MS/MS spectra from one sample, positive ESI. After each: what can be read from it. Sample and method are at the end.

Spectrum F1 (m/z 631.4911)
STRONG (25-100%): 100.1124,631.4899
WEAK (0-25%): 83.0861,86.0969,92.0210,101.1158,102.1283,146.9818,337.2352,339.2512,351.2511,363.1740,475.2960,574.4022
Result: Tentative composition C37H68NaO6+. Another ion of the same compound would help confirm this. RT 598 s.

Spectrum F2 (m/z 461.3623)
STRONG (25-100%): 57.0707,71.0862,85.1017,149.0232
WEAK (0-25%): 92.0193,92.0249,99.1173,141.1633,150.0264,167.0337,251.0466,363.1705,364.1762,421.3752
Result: Tentatively CC(C)CCCCCCCCOC(=O)c1ccccc1C(=O)OCCCCCCCC(C)C or a related isomer (C29H48O4, [M+H]+). Class: Benzene and substituted derivatives. Estimated probability 0.51. RT 598 s.
Chance of each structure for C29H48O4 [M+H]+: CC(C)CCCCCCCCOC(=O)c1ccccc1C(=O)OCCCCCCCC(C)C (0.16) | 1-O-decyl 2-O-undecyl benzene-1,2-dicarboxylate, CCCCCCCCCCCOC(=O)c1ccccc1C(=O)OCCCCCCCCCC (0.08) | CC(C)CCCCCCCCCCOC(=O)c1ccccc1C(=O)OCCCCCC(C)C (0.05) | 1-O-decyl 2-O-(9-methyldecyl) benzene-1,2-dicarboxylate, CCCCCCCCCCOC(=O)c1ccccc1C(=O)OCCCCCCCCC(C)C (0.04) | 2-O-(8-methylnonyl) 1-O-undecyl benzene-1,2-dicarboxylate, CCCCCCCCCCCOC(=O)c1ccccc1C(=O)OCCCCCCCC(C)C (0.03) | something else (0.64)

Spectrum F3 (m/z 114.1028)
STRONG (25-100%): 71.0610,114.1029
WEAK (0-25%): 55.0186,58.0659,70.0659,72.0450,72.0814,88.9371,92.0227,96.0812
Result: Fragment formulas: 72.0814 C4H10N+, 71.0610 C3H7N2+. Ion C5H12N3+, likely [M+H]+ of C5H11N3; structure open. Estimated probability 0.73. RT 599 s.

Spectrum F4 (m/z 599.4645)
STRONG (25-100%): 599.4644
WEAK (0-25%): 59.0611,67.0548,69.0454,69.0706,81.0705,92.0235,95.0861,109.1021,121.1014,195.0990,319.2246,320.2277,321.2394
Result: Fragments with one fitting formula: 95.0861 C7H11+, 81.0705 C6H9+, 69.0454 C3H5N2+. RT 600 s.

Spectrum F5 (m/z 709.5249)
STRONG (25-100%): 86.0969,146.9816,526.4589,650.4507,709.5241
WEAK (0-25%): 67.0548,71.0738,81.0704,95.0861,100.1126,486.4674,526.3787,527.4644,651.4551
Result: Fragment formulas: 146.9816 C2H5NaO4P+, 100.1126 C6H14N+, 86.0969 C5H12N+. Composition C38H75N2NaO6P+; not identified further. RT 600 s.

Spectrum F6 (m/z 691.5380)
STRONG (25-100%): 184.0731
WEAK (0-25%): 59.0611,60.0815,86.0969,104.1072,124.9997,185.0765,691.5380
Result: Assigned ions: 184.0731 C5H15NO4P+, 124.9997 C2H6O4P+, 86.0969 C5H12N+. Ion C37H76N2O7P+, likely [M+H]+ of C37H75N2O7P; structure open. Estimated probability 0.79. RT 602 s.

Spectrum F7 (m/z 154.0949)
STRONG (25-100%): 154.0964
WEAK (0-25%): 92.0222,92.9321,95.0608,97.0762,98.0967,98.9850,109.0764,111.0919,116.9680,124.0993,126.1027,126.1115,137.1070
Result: Not annotated. RT 603 s.

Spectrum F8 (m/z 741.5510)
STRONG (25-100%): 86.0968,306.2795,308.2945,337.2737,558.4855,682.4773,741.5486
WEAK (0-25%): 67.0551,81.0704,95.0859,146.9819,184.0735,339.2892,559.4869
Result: Fragments with one fitting formula: 95.0859 C7H11+, 86.0968 C5H12N+, 81.0704 C6H9+. RT 603 s.

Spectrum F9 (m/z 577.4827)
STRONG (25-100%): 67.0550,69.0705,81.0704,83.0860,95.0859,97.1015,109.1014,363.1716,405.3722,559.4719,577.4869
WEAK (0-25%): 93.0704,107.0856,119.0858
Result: Tentative composition C36H65O5+. This spectrum alone may not be enough to confirm it. Estimated probability 0.58. RT 603 s.

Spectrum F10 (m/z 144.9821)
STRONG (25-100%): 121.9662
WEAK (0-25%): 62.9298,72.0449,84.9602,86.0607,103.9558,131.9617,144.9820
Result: Likely inorganic or metal-containing ion. Estimated probability 0.80. RT 604 s.

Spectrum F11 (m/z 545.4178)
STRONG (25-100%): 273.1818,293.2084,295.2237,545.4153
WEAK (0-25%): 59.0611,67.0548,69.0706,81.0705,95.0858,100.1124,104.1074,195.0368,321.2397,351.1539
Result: Fragments with one fitting formula: 104.1074 C5H14NO+, 100.1124 C6H14N+, 95.0858 C7H11+. Possible markers: 104.1074 (choline). RT 604 s.

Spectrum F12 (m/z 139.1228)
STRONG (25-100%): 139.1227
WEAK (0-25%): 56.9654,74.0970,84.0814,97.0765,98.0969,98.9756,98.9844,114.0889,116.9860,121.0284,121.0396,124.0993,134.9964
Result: Tentative composition C8H15N2+. This spectrum alone may not be enough to confirm it. RT 604 s.

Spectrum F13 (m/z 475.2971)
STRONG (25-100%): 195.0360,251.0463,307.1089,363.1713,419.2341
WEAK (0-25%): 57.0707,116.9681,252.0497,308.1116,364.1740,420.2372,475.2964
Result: Ion C28H44O4P+, likely [M+H]+ of C28H43O4P; structure open. RT 605 s.

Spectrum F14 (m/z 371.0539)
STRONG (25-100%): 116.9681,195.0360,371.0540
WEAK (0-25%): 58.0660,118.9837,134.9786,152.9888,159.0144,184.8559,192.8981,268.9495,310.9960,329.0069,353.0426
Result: Likely metal adduct ion. Estimated probability 0.78. RT 605 s.

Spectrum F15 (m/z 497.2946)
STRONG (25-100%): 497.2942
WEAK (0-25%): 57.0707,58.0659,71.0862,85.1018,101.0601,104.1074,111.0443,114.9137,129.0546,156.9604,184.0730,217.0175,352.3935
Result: Fragments with one fitting formula: 129.0546 C6H9O3+, 85.1018 C6H13+, 71.0862 C5H11+. RT 605 s.

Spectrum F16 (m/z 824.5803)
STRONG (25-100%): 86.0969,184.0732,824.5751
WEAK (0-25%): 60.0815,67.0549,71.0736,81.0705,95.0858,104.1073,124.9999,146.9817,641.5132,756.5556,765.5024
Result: Probably PC 38:5;O, C46H82NO9P, as [M+H]+. A better scan would help confirm this. Estimated probability 0.86. RT 605 s.

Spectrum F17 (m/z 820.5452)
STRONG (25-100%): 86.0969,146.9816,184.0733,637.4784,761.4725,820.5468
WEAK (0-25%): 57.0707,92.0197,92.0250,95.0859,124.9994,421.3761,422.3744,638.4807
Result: Fragments: 761.4725 C41H71NaO9P+, 86.0969 C5H12N+. Ion C44H80NNaO9P+, likely [M+Na]+ of C44H80NO9P; structure open. Estimated probability 0.75. RT 605 s.

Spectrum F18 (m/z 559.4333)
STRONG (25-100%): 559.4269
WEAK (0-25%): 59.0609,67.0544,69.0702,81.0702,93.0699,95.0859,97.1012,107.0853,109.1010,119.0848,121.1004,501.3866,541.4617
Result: Fragments with one fitting formula: 95.0859 C7H11+, 69.0702 C5H9+, 67.0544 C5H7+. RT 605 s.

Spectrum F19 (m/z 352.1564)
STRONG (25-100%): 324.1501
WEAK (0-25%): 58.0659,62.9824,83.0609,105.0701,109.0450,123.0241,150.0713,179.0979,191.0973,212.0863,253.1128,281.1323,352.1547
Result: Fragments with one fitting formula: 105.0701 C8H9+, 83.0609 C4H7N2+. RT 606 s.

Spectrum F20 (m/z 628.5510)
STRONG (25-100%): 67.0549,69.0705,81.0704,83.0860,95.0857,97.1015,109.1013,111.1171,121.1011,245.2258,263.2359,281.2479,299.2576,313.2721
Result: Peaks explained: 281.2479 C18H33O2+, 83.0860 C6H11+, 81.0704 C6H9+, 69.0705 C5H9+. Ion C37H74NO6+, likely [M+NH4]+ of C37H70O6; structure open. Estimated probability 0.85. RT 607 s.

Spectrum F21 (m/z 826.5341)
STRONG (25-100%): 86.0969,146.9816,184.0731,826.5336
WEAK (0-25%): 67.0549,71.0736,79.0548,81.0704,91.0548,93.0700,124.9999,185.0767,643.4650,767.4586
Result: Fragment formulas: 146.9816 C2H5NaO4P+, 86.0969 C5H12N+, 67.0549 C5H7+. Tentative composition C46H78NNaO8P+. Class: Glycerophospholipids. Estimated probability 0.84. RT 608 s.

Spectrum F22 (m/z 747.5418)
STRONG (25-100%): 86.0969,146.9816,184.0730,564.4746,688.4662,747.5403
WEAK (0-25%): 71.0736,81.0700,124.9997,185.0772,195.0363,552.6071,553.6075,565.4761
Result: Peaks explained: 146.9816 C2H5NaO4P+, 86.0969 C5H12N+. Composition C41H77N2NaO6P+; not identified further. RT 609 s.

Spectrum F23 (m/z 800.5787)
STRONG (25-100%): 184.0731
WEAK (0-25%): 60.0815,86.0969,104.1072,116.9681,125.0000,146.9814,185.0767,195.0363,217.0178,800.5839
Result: Fragments: 184.0731 C5H15NO4P+, 86.0969 C5H12N+. Tentative composition C44H83NO9P+. Class: Glycerophospholipids. Estimated probability 0.88. RT 611 s.

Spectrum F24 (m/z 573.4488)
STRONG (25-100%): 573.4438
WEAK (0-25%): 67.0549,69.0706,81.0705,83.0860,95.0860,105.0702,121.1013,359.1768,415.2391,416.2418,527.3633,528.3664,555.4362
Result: Fragments with one fitting formula: 95.0860 C7H11+, 81.0705 C6H9+, 67.0549 C5H7+. RT 612 s.

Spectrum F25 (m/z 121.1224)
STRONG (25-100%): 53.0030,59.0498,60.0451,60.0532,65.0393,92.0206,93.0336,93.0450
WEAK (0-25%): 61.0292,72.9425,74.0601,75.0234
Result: Unassigned. RT 612 s.

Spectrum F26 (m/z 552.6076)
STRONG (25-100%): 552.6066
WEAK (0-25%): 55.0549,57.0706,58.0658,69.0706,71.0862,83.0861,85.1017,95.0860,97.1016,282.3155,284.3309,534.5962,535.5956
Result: Assigned ions: 282.3155 C19H40N+, 85.1017 C6H13+, 83.0861 C6H11+, 71.0862 C5H11+, 69.0706 C5H9+, 57.0706 C4H9+. Ion C37H78NO+, likely [M+H]+ of C37H77NO; structure open. Estimated probability 0.85. RT 612 s.
Chance of each structure for C37H77NO [M+H]+: CCCCCCCCCCCCCCCCCCN(C)CC(O)CCCCCCCCCCCCCCCC (in silico) (0.12) | something else (0.88)

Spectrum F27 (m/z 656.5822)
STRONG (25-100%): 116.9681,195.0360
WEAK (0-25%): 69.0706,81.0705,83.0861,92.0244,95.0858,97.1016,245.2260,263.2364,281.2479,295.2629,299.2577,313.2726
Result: Fragments with one fitting formula: 97.1016 C7H13+, 83.0861 C6H11+, 81.0705 C6H9+. RT 613 s.

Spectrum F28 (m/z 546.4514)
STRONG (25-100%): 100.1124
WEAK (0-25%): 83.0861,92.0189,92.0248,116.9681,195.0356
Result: Formula candidates: C34H60NO4+ (54% of fragment height). Assuming C34H60NO4+: fragments: 100.1124 C6H14N+, 83.0861 C6H11+. RT 615 s.

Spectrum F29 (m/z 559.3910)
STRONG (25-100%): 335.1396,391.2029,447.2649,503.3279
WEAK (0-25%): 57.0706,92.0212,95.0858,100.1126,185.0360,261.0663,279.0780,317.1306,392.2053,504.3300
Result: Fragments with one fitting formula: 100.1126 C6H14N+, 95.0858 C7H11+, 57.0706 C4H9+. RT 615 s.

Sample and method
Sample origin: Homo sapiens
Instrument: Q-Exactive MS
Study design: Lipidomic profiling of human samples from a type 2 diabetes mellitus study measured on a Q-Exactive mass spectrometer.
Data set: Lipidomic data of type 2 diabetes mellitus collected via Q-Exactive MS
Keywords: metabolomics
